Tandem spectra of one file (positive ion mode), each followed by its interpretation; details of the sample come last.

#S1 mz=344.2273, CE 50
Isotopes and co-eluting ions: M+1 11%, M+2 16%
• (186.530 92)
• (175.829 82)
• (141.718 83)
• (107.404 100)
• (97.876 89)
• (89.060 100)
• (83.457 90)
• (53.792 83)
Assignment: [M+NH4]+ of C14H30O8; best candidate, uncertain: heptaethylene glycol, OCCOCCOCCOCCOCCOCCOCCO. Much of the strong signal is not assigned to this ion. It comes off at 6.7 min.

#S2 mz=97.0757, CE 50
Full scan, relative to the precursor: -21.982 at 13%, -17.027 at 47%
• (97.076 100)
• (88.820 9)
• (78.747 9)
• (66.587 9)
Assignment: The ion is C5H9N2+. A better scan would help confirm this. It comes off at 6.7 min.

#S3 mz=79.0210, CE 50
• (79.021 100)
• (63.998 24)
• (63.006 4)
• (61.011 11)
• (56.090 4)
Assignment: Ion C2H7OS+, likely [M+H]+ of C2H6OS; structure open. It comes off at 6.7 min.
Assigned peaks: 61.011 = C2H5S+ (loss of H2O) | 79.021 = precursor
Possible structures for C2H6OS [M+H]+ (probability): Dimethyl sulfoxide, C[S+](C)[O-]: 0.37 | 2-Mercaptoethanol, OCCS: 0.07 | 1-sulfanylethanol, CC(O)S: 0.06 | other: 0.50

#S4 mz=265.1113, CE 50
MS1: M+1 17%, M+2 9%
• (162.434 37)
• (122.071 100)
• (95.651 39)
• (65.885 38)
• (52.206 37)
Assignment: Best ion formula, uncertain: C12H17N4OS+. A better scan would help confirm this. Much of the strong signal is not assigned to this ion. It comes off at 6.7 min.

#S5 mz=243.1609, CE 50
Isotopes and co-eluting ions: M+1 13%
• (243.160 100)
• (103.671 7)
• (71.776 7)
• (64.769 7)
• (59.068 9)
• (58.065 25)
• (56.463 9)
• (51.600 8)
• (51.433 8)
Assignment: Best ion formula, uncertain: C12H21N2O3+. The selected precursor is its M+2 isotope peak. It comes off at 6.7 min.

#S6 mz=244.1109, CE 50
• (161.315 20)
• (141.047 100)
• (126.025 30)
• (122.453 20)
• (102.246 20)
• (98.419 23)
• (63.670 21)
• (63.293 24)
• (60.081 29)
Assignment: Likely S-methyl-ergothioneine, CSc1ncc(CC(C(=O)[O-])[N+](C)(C)C)[nH]1 (C10H17N3O2S, [M+H]+). It comes off at 6.7 min.
Assigned peaks: 60.081 = C3H10N+ protonated trimethylamine | 126.025 = C5H6N2S+• | 141.047 = C6H9N2S+ (loss of C4H9NO2)
Possible structures for C10H17N3O2S [M+H]+ (probability): S-methyl-ergothioneine, CSc1ncc(CC(C(=O)[O-])[N+](C)(C)C)[nH]1: 0.80 | other: 0.20

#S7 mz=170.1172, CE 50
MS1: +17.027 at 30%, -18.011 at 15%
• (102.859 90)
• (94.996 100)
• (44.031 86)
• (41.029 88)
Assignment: Best ion formula, uncertain: C9H16NO2+. Much of the strong signal is not assigned to this ion. It comes off at 6.7 min.

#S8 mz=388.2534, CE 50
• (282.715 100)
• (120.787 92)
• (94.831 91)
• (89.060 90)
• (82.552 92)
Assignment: Best ion formula, uncertain: C16H38NO9+. A better scan would help confirm this. Much of the strong signal is not assigned to this ion. The spectrum may be mixed. It comes off at 6.7 min.

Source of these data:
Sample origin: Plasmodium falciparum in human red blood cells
Mass spectrometer: Thermo Orbitrap Exploris 240
Dose: 41 µM
Health: infected
Material: red blood cells
Strain: PfD7-GFP
Time: 12 h
This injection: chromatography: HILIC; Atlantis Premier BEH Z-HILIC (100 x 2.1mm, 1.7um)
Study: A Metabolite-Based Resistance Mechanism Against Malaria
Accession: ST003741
